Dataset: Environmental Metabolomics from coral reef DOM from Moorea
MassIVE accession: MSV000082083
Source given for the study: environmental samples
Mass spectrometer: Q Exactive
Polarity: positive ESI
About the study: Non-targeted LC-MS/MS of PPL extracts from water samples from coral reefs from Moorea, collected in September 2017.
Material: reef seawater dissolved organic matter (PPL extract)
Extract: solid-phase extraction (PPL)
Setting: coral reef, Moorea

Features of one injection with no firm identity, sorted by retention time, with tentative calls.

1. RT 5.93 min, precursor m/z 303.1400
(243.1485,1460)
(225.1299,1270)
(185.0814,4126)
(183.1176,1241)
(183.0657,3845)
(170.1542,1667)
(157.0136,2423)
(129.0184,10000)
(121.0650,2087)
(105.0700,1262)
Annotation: By mass alone: 121.0650 C8H9O+, 105.0700 C8H9+.

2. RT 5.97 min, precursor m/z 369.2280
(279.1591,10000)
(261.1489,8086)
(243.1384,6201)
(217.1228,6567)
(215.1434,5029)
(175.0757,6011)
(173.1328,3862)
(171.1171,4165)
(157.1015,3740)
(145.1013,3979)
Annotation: Ion C20H33O6+, likely [M+H]+ of C20H32O6; structure open. (p = 0.82)

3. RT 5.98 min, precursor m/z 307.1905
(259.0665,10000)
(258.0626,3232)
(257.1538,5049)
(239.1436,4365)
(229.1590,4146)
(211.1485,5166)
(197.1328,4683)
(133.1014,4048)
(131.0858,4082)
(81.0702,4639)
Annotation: Assigned ions: 257.1538 C17H21O2+, 239.1436 C17H19O+, 229.1590 C16H21O+, 211.1485 C16H19+, 197.1328 C15H17+, 81.0702 C6H9+. Ion formula C18H27O4+; adduct and structure open. (p = 0.93)

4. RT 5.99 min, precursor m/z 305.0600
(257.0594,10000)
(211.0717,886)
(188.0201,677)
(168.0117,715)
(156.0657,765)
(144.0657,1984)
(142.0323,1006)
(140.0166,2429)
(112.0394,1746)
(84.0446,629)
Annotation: By mass alone: 144.0657 C6H10NO3+, 112.0394 C5H6NO2+, 84.0446 C4H6NO+. Ranked ion formulas (unconfirmed): C14H13N2O4S+ 0.24.

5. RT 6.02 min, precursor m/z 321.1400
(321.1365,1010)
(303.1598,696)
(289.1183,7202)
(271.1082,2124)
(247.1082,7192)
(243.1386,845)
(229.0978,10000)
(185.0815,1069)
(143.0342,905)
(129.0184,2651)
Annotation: No annotation.

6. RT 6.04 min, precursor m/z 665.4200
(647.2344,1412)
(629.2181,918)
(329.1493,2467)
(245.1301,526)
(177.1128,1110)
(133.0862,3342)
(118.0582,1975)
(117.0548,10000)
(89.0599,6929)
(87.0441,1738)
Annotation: By mass alone: 133.0862 C6H13O3+, 117.0548 C5H9O3+, 89.0599 C4H9O2+, 87.0441 C4H7O2+. Often a marker: 133.0862 (polyethylene glycol unit), 89.0599 (polyethylene glycol unit); isomers are possible.

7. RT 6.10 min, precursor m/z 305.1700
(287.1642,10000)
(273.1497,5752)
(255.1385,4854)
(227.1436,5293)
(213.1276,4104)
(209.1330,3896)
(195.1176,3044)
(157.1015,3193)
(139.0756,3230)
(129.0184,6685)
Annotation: By mass alone: 157.1015 C12H13+, 129.0184 C5H5O4+.

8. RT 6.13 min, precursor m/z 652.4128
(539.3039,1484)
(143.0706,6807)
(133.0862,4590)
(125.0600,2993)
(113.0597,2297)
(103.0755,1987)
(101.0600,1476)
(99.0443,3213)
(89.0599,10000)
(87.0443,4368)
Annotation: Fragments: 143.0706 C7H11O3+, 133.0862 C6H13O3+, 125.0600 C7H9O2+, 99.0443 C5H7O2+, 89.0599 C4H9O2+, 87.0443 C4H7O2+. Tentatively HO-PEG14-OH, OCCOCCOCCOCCOCCOCCOCCOCCOCCOCCOCCOCCOCCOCCO or a related isomer (C28H58O15, [M+NH4]+). (p = 0.50)

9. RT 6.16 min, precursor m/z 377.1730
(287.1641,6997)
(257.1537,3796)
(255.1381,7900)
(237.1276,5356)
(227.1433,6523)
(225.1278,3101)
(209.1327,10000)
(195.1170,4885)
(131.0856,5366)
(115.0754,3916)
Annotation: Probably not a sample metabolite as such: calcium adduct ion, CaC13H32NO7Na+. (p = 0.51)

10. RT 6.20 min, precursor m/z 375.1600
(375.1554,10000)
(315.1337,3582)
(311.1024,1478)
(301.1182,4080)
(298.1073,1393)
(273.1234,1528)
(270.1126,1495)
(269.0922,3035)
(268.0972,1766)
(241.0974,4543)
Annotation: Likely metal adduct ion. (p = 0.60)

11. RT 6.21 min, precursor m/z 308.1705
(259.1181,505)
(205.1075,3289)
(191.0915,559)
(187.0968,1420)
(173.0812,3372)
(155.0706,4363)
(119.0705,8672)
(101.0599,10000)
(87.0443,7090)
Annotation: Fragments: 119.0705 C5H11O3+, 101.0599 C5H9O2+. Tentatively COC(=O)CC(C)OC(=O)CC(C)OC(=O)CC(C)O (C13H22O7, [M+NH4]+). Likely class: Carboxylic acids and derivatives. (p = 0.51).
Structure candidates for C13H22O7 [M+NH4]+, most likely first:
- COC(=O)CC(C)OC(=O)CC(C)OC(=O)CC(C)O (0.51)
- none of these (0.49)

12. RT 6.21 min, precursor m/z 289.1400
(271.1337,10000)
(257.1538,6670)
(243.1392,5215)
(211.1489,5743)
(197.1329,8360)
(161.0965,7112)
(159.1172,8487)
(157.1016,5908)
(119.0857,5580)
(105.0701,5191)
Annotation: By mass alone: 159.1172 C12H15+, 119.0857 C9H11+, 105.0701 C8H9+.

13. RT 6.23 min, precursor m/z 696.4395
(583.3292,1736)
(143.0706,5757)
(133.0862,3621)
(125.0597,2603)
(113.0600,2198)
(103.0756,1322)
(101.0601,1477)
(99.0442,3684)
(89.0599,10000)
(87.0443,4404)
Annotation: Tentatively HO-PEG15-OH, OCCOCCOCCOCCOCCOCCOCCOCCOCCOCCOCCOCCOCCOCCOCCO or a related isomer (C30H62O16, [M+NH4]+). The call may need more than this one scan. (p = 0.55).
Structure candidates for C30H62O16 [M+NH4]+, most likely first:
- HO-PEG15-OH, OCCOCCOCCOCCOCCOCCOCCOCCOCCOCCOCCOCCOCCOCCOCCO (0.27)
- none of these (0.73)

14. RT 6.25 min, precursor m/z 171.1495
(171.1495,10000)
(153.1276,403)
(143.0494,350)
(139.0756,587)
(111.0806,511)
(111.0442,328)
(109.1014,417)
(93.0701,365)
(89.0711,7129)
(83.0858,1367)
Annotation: Ion C9H19N2O+, likely [M+H]+ of C9H18N2O; structure open. (p = 0.88).
Structure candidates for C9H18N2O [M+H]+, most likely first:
- 3-Cyclohexyl-1,1-dimethylurea, CN(C)C(=O)NC1CCCCC1 (0.14)
- 1-Cyclohexyl-3-ethylurea, CCNC(=O)NC1CCCCC1 (0.05)
- none of these (0.81)

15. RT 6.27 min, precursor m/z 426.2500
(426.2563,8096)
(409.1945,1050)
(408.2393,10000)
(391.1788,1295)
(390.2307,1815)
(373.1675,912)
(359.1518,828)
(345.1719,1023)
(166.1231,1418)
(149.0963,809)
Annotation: Mass differences fit H2O to 408.2393. By mass alone: 166.1231 C10H16NO+, 149.0963 C10H13O+.

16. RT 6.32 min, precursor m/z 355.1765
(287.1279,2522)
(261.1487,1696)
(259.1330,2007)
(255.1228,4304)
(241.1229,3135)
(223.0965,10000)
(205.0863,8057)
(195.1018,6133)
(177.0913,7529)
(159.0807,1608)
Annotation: Ion formula probably C18H27O7+. (p = 0.72)

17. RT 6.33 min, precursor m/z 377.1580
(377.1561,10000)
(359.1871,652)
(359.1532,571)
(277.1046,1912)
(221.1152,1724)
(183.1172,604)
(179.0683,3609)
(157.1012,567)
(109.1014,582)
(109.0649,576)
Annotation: By mass alone: 157.1012 C12H13+, 109.1014 C8H13+, 109.0649 C7H9O+. Ranked ion formulas (unconfirmed): C18H26NaO7+ 0.09.

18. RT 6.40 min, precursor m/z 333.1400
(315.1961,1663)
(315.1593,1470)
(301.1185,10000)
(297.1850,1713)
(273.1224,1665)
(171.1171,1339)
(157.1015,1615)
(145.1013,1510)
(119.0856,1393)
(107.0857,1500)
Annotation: Likely metal adduct ion. (p = 0.51)

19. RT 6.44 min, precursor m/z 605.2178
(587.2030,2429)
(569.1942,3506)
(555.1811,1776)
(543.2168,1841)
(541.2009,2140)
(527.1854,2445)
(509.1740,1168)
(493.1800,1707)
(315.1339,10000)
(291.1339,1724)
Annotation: Mass differences fit CH2O2 + H2O to 541.2009. Ranked ion formulas (unconfirmed): C23H38N2NaO15+ 0.18.

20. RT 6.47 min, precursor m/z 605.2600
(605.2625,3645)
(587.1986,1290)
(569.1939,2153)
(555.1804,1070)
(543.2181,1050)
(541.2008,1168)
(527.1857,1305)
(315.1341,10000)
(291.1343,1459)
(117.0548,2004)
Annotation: By mass alone: 117.0548 C5H9O3+.

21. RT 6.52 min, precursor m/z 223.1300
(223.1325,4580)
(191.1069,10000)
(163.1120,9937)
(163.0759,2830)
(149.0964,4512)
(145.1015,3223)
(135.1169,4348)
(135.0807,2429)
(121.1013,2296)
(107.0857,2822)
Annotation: Ion formula probably C11H20NaO3+. The call may need more than this one scan. (p = 0.79)

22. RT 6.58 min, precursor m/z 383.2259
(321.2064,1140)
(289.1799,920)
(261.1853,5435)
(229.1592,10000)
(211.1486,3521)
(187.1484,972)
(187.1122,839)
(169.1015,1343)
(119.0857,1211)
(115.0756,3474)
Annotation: By mass alone: 169.1015 C13H13+, 119.0857 C9H11+, 115.0756 C6H11O2+. Ranked ion formulas (unconfirmed): C21H35O4S+ 0.20.

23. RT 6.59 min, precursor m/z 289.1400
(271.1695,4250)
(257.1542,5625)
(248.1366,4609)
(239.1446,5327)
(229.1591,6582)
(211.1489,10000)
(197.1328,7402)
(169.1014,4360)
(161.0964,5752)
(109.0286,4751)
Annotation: By mass alone: 109.0286 C6H5O2+.

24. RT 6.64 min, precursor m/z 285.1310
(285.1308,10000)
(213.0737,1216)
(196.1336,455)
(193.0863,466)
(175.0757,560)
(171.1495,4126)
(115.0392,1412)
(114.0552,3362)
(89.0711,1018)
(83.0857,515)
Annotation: Ion formula probably C12H22NaO6+. This ion alone may not settle the call.

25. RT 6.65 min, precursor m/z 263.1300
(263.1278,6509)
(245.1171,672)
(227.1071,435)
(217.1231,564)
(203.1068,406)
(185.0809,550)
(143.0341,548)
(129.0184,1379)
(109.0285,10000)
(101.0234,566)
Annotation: By mass alone: 101.0234 C4H5O3+.

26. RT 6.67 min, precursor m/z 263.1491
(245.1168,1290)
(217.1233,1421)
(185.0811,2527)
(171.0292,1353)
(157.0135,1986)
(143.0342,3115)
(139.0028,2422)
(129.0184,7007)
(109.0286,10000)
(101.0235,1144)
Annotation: Ion C12H23O6+, likely [M+H]+ of C12H22O6; structure open. This scan alone may not settle the call. (p = 0.74)

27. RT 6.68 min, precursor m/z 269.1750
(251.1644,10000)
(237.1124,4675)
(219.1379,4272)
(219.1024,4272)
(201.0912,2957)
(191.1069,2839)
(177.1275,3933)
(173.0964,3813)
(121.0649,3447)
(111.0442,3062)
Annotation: Mass differences fit H2O to 251.1644. Ion C15H25O4+, likely [M+H]+ of C15H24O4; structure open. (p = 0.83)

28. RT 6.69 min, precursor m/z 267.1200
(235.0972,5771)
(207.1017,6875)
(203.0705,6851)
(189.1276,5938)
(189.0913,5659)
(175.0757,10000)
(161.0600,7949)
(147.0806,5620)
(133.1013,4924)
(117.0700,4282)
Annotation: Ion formula probably C12H20NaO5+. This scan alone may not settle the call. (p = 0.71)

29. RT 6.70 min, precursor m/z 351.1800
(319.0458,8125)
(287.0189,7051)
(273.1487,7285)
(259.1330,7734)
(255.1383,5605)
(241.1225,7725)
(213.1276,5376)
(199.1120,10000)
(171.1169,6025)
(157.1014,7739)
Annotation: Probably not a sample metabolite as such: calcium adduct ion, CaC13H31N2O6+. (p = 0.51)

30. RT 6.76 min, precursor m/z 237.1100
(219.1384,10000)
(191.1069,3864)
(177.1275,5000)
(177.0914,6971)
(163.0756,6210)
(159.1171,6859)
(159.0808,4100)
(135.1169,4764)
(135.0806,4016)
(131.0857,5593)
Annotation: Ion formula probably C11H18NaO4+. The call may need more than this one scan. (p = 0.68)
